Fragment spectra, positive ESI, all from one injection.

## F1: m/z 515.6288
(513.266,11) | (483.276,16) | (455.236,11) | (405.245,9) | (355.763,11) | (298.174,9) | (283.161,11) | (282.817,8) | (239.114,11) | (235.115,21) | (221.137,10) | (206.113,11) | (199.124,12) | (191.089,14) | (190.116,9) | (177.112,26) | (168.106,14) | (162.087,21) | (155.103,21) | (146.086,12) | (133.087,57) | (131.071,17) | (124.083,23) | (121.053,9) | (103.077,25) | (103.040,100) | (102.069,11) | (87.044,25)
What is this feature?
Small ions: 133.087 C6H13O3+, 87.044 C4H7O2+. Possible markers: 133.087 (polyethylene glycol unit). No formula scored well. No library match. tR 3.8 min.

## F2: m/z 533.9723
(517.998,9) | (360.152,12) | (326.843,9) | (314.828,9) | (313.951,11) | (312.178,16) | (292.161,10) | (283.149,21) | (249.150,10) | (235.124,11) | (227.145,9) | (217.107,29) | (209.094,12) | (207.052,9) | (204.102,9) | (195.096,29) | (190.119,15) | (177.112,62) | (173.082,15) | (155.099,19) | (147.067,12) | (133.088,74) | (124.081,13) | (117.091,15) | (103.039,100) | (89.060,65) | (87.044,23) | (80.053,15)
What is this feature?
Small ions: 117.091 C6H13O2+, 103.039 C4H7O3+, 89.060 C4H9O2+, 87.044 C4H7O2+. Possible markers: 89.060 (polyethylene glycol unit). No formula scored well. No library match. tR 3.8 min.

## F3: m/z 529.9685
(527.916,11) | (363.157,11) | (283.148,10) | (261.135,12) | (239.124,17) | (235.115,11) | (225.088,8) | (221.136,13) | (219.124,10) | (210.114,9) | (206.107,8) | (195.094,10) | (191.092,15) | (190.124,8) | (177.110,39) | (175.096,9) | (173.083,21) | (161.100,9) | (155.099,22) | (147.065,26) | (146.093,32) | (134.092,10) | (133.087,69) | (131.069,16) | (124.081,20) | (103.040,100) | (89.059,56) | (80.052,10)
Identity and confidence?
Small ions: 103.040 C4H7O3+, 89.059 C4H9O2+. Possible markers: 89.059 (polyethylene glycol unit). No formula scored well. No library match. tR 3.9 min.

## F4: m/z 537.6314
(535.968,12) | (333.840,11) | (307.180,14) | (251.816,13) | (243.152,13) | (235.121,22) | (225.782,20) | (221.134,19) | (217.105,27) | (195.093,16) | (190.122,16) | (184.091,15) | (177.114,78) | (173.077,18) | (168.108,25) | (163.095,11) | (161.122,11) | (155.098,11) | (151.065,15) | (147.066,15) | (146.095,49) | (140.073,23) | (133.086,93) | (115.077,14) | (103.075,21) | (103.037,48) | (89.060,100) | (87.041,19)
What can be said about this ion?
Small ions: 89.060 C4H9O2+. Possible markers: 89.060 (polyethylene glycol unit). No formula scored well. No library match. tR 3.9 min.

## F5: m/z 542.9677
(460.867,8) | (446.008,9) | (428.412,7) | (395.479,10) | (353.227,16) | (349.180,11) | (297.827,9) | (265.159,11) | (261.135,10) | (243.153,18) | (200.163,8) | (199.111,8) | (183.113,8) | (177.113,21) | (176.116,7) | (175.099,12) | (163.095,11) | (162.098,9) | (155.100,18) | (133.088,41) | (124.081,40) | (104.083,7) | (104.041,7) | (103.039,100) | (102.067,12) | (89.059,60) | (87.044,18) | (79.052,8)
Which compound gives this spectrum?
Small ions: 103.039 C4H7O3+, 89.059 C4H9O2+, 87.044 C4H7O2+. Possible markers: 89.059 (polyethylene glycol unit). No formula scored well. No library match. tR 3.9 min.

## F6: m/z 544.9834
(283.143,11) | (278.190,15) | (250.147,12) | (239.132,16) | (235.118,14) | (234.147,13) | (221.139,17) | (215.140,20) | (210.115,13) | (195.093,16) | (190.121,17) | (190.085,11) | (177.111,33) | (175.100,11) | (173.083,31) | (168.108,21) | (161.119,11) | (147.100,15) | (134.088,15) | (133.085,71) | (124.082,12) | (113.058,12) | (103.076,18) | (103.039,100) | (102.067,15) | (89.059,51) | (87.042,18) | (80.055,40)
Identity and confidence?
Small ions: 103.076 C5H11O2+, 103.039 C4H7O3+, 89.059 C4H9O2+. Possible markers: 89.059 (polyethylene glycol unit). No formula scored well. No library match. tR 3.9 min.

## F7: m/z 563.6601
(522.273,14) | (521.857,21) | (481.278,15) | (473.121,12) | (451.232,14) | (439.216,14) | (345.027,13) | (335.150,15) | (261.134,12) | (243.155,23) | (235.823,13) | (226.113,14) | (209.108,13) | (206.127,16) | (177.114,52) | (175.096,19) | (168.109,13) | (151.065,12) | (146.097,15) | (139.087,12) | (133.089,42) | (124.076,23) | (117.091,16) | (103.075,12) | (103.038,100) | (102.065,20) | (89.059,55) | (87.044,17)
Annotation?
Small ions: 146.097 C10H12N+, 139.087 C7H11N2O+, 124.076 C7H10NO+, 103.038 C4H7O3+, 89.059 C4H9O2+, 87.044 C4H7O2+. Possible markers: 89.059 (polyethylene glycol unit). No formula scored well. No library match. tR 3.9 min.

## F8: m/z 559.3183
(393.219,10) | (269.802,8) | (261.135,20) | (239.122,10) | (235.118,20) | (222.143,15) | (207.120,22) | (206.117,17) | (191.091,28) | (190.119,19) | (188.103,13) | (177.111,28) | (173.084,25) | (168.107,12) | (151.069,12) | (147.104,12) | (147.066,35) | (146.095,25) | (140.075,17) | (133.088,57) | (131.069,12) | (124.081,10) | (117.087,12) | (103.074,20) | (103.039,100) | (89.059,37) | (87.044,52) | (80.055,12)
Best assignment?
Small ions: 146.095 C10H12N+, 103.039 C4H7O3+, 89.059 C4H9O2+, 87.044 C4H7O2+. Possible markers: 89.059 (polyethylene glycol unit). No formula scored well. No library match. tR 3.9 min.

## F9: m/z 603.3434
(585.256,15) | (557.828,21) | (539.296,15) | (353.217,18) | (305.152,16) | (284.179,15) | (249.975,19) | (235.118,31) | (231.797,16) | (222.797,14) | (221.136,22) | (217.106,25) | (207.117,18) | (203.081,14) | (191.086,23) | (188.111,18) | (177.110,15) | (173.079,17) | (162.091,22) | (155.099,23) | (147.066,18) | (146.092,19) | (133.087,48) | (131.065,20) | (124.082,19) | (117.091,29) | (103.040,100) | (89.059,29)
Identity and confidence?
Small ions: 133.087 C6H13O3+, 117.091 C6H13O2+, 103.040 C4H7O3+, 89.059 C4H9O2+. Possible markers: 133.087 (polyethylene glycol unit), 89.059 (polyethylene glycol unit). No formula scored well. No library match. tR 4.0 min.

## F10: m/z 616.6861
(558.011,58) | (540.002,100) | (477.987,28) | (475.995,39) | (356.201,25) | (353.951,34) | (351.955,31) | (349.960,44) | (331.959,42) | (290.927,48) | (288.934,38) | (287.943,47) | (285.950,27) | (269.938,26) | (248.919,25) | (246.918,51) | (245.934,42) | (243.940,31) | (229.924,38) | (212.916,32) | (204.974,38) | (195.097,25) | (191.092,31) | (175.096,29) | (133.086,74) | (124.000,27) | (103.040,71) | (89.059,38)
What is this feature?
Reads as inorganic or metal-containing ion. tR 4.0 min.

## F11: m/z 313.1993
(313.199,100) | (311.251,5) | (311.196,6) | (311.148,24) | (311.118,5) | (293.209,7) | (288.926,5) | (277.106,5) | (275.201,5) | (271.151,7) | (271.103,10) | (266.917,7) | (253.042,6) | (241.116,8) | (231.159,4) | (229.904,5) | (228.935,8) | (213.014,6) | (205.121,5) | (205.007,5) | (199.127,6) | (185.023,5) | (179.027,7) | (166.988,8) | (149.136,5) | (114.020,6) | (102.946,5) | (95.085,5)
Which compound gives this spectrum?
Precursor loses C3H6 to 271.151. Small ions: 95.085 C7H11+. No formula scored well. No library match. tR 4.1 min.

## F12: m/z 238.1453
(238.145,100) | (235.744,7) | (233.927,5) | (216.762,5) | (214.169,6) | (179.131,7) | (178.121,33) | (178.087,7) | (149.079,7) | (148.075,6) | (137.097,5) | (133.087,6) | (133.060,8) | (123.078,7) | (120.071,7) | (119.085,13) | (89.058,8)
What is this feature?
Small ions: 137.097 C9H13O+. No formula scored well. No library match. tR 4.4 min.

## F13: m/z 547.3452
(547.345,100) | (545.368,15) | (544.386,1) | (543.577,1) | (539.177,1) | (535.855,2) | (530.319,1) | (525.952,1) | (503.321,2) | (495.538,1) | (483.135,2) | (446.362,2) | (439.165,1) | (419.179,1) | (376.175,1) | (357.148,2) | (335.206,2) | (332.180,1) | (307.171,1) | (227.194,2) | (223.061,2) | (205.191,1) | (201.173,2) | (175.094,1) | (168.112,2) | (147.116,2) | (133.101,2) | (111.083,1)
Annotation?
Small ions: 147.116 C11H15+, 133.101 C10H13+. No formula scored well. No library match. tR 5.6 min.

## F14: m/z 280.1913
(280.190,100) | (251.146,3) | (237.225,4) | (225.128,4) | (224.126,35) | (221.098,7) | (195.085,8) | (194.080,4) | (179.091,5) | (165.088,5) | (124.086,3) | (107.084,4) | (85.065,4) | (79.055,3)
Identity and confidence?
Fragments: 224.126 C12H18NO3+, 194.080 C10H12NO3+, 107.084 C8H11+, 85.065 C5H9O+, 79.055 C6H7+. Tentative composition C16H26NO3+. tR 5.8 min.

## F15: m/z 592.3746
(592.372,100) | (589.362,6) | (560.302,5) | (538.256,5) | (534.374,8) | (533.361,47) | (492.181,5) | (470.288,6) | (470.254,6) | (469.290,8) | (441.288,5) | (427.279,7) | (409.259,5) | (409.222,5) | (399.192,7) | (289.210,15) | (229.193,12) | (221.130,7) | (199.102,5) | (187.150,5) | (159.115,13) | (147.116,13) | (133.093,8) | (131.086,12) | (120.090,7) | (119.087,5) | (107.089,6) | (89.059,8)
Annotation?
Small ions: 147.116 C11H15+, 131.086 C10H11+, 89.059 C4H9O2+. Possible markers: 89.059 (polyethylene glycol unit). No formula scored well. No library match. tR 5.9 min.

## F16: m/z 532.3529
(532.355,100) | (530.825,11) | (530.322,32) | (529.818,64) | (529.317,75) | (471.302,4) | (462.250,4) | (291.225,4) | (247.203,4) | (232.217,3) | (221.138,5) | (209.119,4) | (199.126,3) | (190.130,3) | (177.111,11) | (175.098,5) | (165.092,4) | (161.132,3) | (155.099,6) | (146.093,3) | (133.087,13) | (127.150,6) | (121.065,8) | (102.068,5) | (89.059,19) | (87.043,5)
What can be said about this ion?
Small ions: 133.087 C6H13O3+, 89.059 C4H9O2+, 87.043 C4H7O2+. Possible markers: 133.087 (polyethylene glycol unit), 89.059 (polyethylene glycol unit). No formula scored well. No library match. tR 6.3 min.

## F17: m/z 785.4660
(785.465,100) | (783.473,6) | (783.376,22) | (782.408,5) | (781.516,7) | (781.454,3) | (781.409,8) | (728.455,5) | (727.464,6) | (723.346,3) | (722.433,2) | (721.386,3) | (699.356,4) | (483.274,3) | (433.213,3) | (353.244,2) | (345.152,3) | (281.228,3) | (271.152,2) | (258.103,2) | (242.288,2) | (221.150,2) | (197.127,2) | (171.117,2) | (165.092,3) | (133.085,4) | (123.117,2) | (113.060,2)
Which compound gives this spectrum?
Small ions: 171.117 C13H15+, 123.117 C9H15+, 113.060 C6H9O2+. No formula scored well. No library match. tR 6.3 min.

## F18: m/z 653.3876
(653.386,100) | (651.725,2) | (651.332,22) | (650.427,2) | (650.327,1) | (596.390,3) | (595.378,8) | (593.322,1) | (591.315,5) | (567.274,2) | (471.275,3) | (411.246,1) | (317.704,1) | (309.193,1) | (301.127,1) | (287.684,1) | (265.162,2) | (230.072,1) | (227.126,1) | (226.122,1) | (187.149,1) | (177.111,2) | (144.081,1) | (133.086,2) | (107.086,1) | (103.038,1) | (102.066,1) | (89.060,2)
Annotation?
Tentative composition C33H58NaO11+. Another ion of the same compound would help confirm this. tR 6.4 min.

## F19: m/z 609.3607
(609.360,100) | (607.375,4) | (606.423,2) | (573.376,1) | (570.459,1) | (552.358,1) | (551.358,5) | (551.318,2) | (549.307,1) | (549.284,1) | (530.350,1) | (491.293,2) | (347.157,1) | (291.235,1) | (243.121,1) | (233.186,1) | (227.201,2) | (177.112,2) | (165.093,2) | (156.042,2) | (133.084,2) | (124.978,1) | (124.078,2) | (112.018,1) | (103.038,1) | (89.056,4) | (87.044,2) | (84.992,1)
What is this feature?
Tentative composition C31H54NaO10+. This scan alone may not settle the call. tR 6.4 min.

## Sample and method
Species: Homo sapiens
Instrument: maXis impact HD
Study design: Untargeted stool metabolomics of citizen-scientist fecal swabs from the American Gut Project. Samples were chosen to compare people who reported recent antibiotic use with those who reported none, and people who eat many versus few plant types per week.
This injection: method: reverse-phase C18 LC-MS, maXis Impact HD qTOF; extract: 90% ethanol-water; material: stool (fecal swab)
Title: American Gut Phase 1 - Metabolomics
